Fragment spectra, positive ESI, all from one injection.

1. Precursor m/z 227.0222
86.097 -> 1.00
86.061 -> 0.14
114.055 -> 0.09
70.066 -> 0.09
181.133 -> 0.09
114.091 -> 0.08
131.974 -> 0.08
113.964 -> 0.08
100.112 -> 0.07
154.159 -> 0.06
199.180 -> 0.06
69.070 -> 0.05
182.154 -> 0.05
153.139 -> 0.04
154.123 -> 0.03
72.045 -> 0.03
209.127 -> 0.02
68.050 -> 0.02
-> Reads as inorganic or metal-containing ion. This scan alone may not settle the call. RT = 512 s

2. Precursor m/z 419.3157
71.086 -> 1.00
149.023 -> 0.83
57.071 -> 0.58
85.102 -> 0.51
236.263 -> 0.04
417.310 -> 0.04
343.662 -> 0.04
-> Likely formula C26H42O4 ([M+H]+, ion C26H43O4+). Class: Benzene and substituted derivatives. RT = 514 s.
Peak assignments: 149.023 C8H5O3+ | 85.102 C6H13+ | 71.086 C5H11+ | 57.071 C4H9+
Ranked candidates for C26H42O4 [M+H]+: Diisononyl phthalate, CC(C)CCCCCCOC(=O)c1ccccc1C(=O)OCCCCCCC(C)C (0.30) | Bis(3,5,5-trimethylhexyl) phthalate, CC(CCOC(=O)c1ccccc1C(=O)OCCC(C)CC(C)(C)C)CC(C)(C)C (0.05) | bis(2,4-dimethylheptyl) benzene-1,2-dicarboxylate, CCCC(C)CC(C)COC(=O)c1ccccc1C(=O)OCC(C)CC(C)CCC (0.03) | not listed (0.62)

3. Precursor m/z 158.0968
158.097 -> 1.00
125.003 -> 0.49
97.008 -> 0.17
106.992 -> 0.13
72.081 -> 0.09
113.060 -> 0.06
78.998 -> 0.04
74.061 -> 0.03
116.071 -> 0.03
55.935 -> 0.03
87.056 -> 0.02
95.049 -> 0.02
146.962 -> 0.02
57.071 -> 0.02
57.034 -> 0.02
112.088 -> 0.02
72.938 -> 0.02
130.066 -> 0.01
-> No formula scored well. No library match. RT = 515 s

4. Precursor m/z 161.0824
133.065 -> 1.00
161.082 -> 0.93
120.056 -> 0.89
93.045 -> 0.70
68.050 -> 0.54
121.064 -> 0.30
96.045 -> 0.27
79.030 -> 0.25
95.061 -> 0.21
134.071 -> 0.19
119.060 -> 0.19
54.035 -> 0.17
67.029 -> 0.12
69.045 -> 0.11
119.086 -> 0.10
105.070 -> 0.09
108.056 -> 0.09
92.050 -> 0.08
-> Ion formula C8H9N4+; adduct and structure open. RT = 511 s.
Peak assignments: 161.082 C8H9N4+ precursor | 121.064 C6H7N3+• | 120.056 C6H6N3+ (C2H3N lost) | 119.060 C7H7N2+ (CH2N2 lost) | 108.056 C5H6N3+ (C3H3N lost) | 95.061 C5H7N2+ (C3H2N2 lost) | 93.045 C5H5N2+ (C3H4N2 lost) | 92.050 C6H6N+ (C2H3N3 lost) | 79.030 C4H3N2+ (C4H6N2 lost) | 69.045 C3H5N2+ (C5H4N2 lost) | 68.050 C4H6N+ (C4H3N3 lost) | 67.029 C3H3N2+ (C5H6N2 lost) | 54.035 C3H4N+

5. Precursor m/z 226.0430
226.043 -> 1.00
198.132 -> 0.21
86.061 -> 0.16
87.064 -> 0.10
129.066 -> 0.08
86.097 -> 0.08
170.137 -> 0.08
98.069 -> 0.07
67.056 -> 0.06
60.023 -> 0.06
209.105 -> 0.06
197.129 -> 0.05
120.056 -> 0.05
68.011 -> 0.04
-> No formula scored well. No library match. RT = 511 s

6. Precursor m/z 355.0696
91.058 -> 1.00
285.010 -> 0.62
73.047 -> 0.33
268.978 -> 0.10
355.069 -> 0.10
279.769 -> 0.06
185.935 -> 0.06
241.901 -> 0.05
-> Reads as siloxane background ion. RT = 516 s

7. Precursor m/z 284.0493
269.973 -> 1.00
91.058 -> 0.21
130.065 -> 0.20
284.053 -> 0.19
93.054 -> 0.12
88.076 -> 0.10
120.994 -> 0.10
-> Low-mass fragments fit 130.065 C9H8N+. Possible markers: 130.065 (indole methylene). No formula scored well. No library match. RT = 515 s

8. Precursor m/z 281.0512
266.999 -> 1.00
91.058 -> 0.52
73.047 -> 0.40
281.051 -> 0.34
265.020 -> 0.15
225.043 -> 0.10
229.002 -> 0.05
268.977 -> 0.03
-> Reads as siloxane background ion. RT = 513 s

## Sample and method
Organism: Bacillus subtilis
Run details: treatment: sulfadimethoxine
Dataset: ChemProp2-Xenobiotic Metabolism
Repository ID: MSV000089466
